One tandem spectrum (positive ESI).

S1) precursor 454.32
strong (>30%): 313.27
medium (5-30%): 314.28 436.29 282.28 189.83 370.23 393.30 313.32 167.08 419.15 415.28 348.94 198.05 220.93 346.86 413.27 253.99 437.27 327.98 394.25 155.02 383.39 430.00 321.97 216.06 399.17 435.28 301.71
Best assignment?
Ion formula probably C25H44NO6+. Estimated probability 0.68. Retention 5.0 min.

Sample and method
Organism: Pseudomonas
Mass spectrometer: maXis
Preparation in this study: Bacterial cultures extracted with ethyl acetate or methanol; LC-MS on a maXis qTOF.
Extract: ethyl acetate
Title: Pseudomonas Isolates HumanLung CF
Repository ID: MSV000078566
